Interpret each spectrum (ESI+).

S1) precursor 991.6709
intense, above 33% of base peak	496.4465	599.4968 [C34H67N2O6+]
moderate, 8-33%	478.4402 [C34H56N+]	497.2082	510.4212
faint, below 8%	479.4152	600.4182
-> Composition C48H101N2O14P2+; not identified further. A better scan would help confirm this. Confidence 0.96. Retention 7.6 min.

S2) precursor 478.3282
intense, above 33% of base peak	478.3292 [C24H49NO6P+ precursor]
moderate, 8-33%	163.0158 [C5H8O4P+]	419.2563 [C21H40O6P+ loss of C3H9N]
faint, below 8%	95.0854	124.9999 [C2H6O4P+]	181.0264 [C5H10O5P+]	184.0735 [C5H15NO4P+]	239.2374 [C16H31O+]	283.2634 [C18H35O2+ loss of C6H14NO4P]	420.2595
-> Likely the lipid LPC O-16:2 (C24H48NO6P, [M+H]+). Confidence 0.74. Retention 7.6 min.

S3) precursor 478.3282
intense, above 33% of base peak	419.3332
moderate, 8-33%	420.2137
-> Composition C24H49NO6P+; not identified further. A better scan would help confirm this. Retention 7.6 min.

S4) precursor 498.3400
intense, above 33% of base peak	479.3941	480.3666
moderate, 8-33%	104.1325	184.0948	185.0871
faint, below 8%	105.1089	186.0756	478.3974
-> Best ion formula, uncertain: C27H48NO7+. A better scan would help confirm this. Some main peaks are unassigned, so the spectrum may be mixed. Retention 7.6 min.

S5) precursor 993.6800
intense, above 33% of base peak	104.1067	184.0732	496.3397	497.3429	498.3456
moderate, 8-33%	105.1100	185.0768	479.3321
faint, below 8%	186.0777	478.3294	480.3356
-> Best ion formula, uncertain: C48H101N2O14P2+. What was isolated is the M+2 isotope of that ion. Confidence 0.60. Retention 7.6 min.

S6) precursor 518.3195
intense, above 33% of base peak	104.1068 [C5H14NO+]	459.2482 [C21H41NaO7P+ loss of C3H9N]
moderate, 8-33%	146.9818 [C2H5NaO4P+]
faint, below 8%	313.2737 [C19H37O3+]	518.3215 [C24H50NNaO7P+ precursor]
-> Likely the lipid LPC 16:0 (C24H50NO7P, [M+Na]+). Confidence 0.73. Retention 7.6 min.

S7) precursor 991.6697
intense, above 33% of base peak	496.3536 [C28H51NO4P+]	599.4158
moderate, 8-33%	478.4084 [C26H56NO6+]
faint, below 8%	510.4115
-> Composition C48H101N2O14P2+; not identified further. A better scan would help confirm this. Confidence 0.97. Retention 7.7 min.

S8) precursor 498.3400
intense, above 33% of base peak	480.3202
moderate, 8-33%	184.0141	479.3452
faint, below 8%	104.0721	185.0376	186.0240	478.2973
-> Best ion formula, uncertain: C27H48NO7+. A better scan would help confirm this. Some main peaks are unassigned, so the spectrum may be mixed. Retention 7.7 min.

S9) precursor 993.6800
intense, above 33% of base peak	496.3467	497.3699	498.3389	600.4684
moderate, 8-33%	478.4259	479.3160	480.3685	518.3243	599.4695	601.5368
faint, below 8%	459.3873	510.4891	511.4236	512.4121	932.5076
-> Best ion formula, uncertain: C48H101N2O14P2+. What was isolated is the M+2 isotope of that ion. Confidence 0.60. Retention 7.8 min.

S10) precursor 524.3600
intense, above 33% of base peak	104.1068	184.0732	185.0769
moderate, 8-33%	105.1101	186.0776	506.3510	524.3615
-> Composition C26H53NO7P+; not identified further. What was isolated is the M+2 isotope of that ion. Confidence 0.91. Retention 7.8 min.

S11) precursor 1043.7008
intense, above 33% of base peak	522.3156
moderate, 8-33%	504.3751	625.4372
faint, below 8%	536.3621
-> Composition C52H105N2O14P2+; not identified further. A better scan would help confirm this. Some main peaks are unassigned, so the spectrum may be mixed. Retention 7.9 min.

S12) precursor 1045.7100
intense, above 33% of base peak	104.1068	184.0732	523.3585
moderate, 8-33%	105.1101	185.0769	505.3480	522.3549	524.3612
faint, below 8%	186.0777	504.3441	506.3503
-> Composition C52H105N2O14P2+; not identified further. What was isolated is the M+2 isotope of that ion. Confidence 0.96. Retention 7.9 min.

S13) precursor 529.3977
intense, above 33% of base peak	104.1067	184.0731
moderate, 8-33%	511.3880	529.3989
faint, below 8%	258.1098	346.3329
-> Mass differences fit H2O to 511.3880. Fragments with one fitting formula: 104.1067 C5H14NO+. Tentative formulas, best first: C25H58N2O7P+ (score 0.36, explains 100%). Retention 7.9 min.

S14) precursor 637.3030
intense, above 33% of base peak	525.1798 [C25H35O8P2+ loss of C8H16]	581.2421 [C29H43O8P2+ loss of C4H8]
moderate, 8-33%	393.0860 [C15H23O8P2+]	637.3053 [C33H51O8P2+ precursor]
faint, below 8%	337.0235 [C11H15O8P2+]	469.1178 [C21H27O8P2+ loss of C12H24]
-> Best ion formula, uncertain: C33H51O8P2+. This ion alone may not settle the call. Confidence 0.70. Retention 8.1 min.

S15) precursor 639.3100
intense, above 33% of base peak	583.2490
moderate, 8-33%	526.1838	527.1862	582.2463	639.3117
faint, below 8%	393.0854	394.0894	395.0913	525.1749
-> Mass differences fit C4H8 to 583.2490. Tentative formulas, best first: C31H47N2O12+ (score 0.10, explains 71%). Retention 8.1 min.

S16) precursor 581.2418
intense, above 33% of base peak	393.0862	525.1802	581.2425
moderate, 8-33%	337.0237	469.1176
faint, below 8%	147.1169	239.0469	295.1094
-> Mass differences fit C4H8 to 525.1802. Fragments with one fitting formula: 147.1169 C11H15+. Tentative formulas, best first: C29H43O8P2+ (score 0.18, explains 100%). Retention 8.2 min.

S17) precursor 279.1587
intense, above 33% of base peak	95.0852 [C7H11+ loss of C9H12O4]	149.0232 [C8H5O3+ loss of C8H18O]
moderate, 8-33%	109.1010 [C8H13+ loss of C8H10O4]	121.1014 [C9H13+ loss of C7H10O4]	123.1167 [C9H15+ loss of C7H8O4]	135.1170 [C10H15+ loss of C6H8O4]	137.1324 [C10H17+ loss of C6H6O4]	151.1483 [C11H19+ loss of C5H4O4]	173.1324 [C13H17+ loss of C3H6O4]	195.1379 [C12H19O2+ loss of C4H4O2]	209.1535 [C13H21O2+ loss of C3H2O2]	261.2205
faint, below 8%	93.0696 [C7H9+ loss of C9H14O4]	149.1327 [C11H17+ loss of C5H6O4]	163.1474 [C12H19+ loss of C4H4O4]	181.1224 [C11H17O2+ loss of C5H6O2]	191.1434 [C13H19O+ loss of C3H4O3]	223.1689 [C14H23O2+ loss of C2O2]
-> Ion C16H23O4+, likely [M+H]+ of C16H22O4; structure open. A better scan would help confirm this. Confidence 0.73. Retention 8.2 min.
Structure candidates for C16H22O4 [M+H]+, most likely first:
- Diisobutyl phthalate, CC(C)COC(=O)c1ccccc1C(=O)OCC(C)C, p=24%
- Dibutyl phthalate, CCCCOC(=O)c1ccccc1C(=O)OCCCC, p=6%
- Octyl hydrogen phthalate, CCCCCCCCOC(=O)c1ccccc1C(=O)O, p=6%
- other, p=64%

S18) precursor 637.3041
intense, above 33% of base peak	525.1799 [C25H35O8P2+ loss of C8H16]	581.2421 [C29H43O8P2+ loss of C4H8]
moderate, 8-33%	393.0860 [C15H23O8P2+]	637.3050 [C33H51O8P2+ precursor]
faint, below 8%	337.0235 [C11H15O8P2+]	469.1171 [C21H27O8P2+ loss of C12H24]
-> Best ion formula, uncertain: C33H51O8P2+. This ion alone may not settle the call. Confidence 0.65. Retention 8.3 min.

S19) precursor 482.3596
intense, above 33% of base peak	104.1068 [C5H14NO+]	482.3603 [C24H53NO6P+ precursor]
moderate, 8-33%	184.0733 [C5H15NO4P+]
faint, below 8%	124.9997
-> Likely the lipid LPC O-16:0 (C24H52NO6P, [M+H]+). Confidence 0.84. Retention 8.3 min.

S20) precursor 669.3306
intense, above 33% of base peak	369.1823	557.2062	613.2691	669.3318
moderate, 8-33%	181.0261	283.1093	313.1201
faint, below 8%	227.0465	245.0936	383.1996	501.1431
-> Mass differences fit C4H8 to 613.2691. Tentative formulas, best first: C41H46N2NaO5+ (score 0.09, explains 100%). Retention 8.4 min.

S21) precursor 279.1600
intense, above 33% of base peak	149.0233 [C8H5O3+ loss of C8H18O]
moderate, 8-33%	95.0852 [C7H11+ loss of C9H12O4]	109.1011 [C8H13+ loss of C8H10O4]	123.1168 [C9H15+ loss of C7H8O4]	137.1324 [C10H17+ loss of C6H6O4]	261.2213
faint, below 8%	121.1009 [C9H13+ loss of C7H10O4]	135.1169 [C10H15+ loss of C6H8O4]	147.1162 [C11H15+ loss of C5H8O4]	151.1481 [C11H19+ loss of C5H4O4]	173.1325 [C13H17+ loss of C3H6O4]	191.1429	195.1383 [C12H19O2+ loss of C4H4O2]	209.1537 [C13H21O2+ loss of C3H2O2]	223.1688 [C14H23O2+ loss of C2O2]	243.2115
-> Ion C16H23O4+, likely [M+H]+ of C16H22O4; structure open. Confidence 0.99. Retention 8.4 min.
Structure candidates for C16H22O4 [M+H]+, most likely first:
- Dibutyl phthalate, CCCCOC(=O)c1ccccc1C(=O)OCCCC, p=30%
- Diisobutyl phthalate, CC(C)COC(=O)c1ccccc1C(=O)OCC(C)C, p=10%
- MEHP, CCCCC(CC)COC(=O)c1ccccc1C(=O)O, p=4%
- other, p=56%

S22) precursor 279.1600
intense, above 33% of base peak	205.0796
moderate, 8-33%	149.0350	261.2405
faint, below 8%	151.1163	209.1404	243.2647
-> Best ion formula, uncertain: C16H23O4+. Some main peaks are unassigned, so the spectrum may be mixed. Retention 8.4 min.

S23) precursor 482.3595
intense, above 33% of base peak	104.1067 [C5H14NO+]	482.3599 [C24H53NO6P+ precursor]
moderate, 8-33%	184.0732 [C5H15NO4P+]
faint, below 8%	124.9997	421.2088
-> A weak lead: LPC O-16:0, C24H52NO6P, [M+H]+. A better scan would help confirm this. Confidence 0.64. Retention 8.4 min.

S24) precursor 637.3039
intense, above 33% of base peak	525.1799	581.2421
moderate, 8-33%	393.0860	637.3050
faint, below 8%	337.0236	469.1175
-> Mass differences fit C4H8 to 581.2421. Tentative formulas, best first: C29H49O15+ (score 0.70, explains 93%). Top candidate: [M+H]+ of C29H48O15. Assuming C29H49O15+: fragments: 581.2421 C25H41O15+, 525.1799 C21H33O15+, 469.1175 C17H25O15+, 393.0860 C11H21O15+, 337.0236 C7H13O15+. Retention 8.4 min.

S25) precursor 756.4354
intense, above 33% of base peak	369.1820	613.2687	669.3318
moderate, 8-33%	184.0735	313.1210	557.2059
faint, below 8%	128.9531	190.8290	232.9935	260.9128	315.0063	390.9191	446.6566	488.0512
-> Tentative formulas, best first: C39H68NO9P2+ (score 0.16, explains 84%). Retention 8.5 min.

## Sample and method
Organism or sample type: Homo sapiens
MS platform: LTQ Velos ETD
Clinical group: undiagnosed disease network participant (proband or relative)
Method: LC-MS/MS lipidomics positive mode
Material: blood plasma
Study: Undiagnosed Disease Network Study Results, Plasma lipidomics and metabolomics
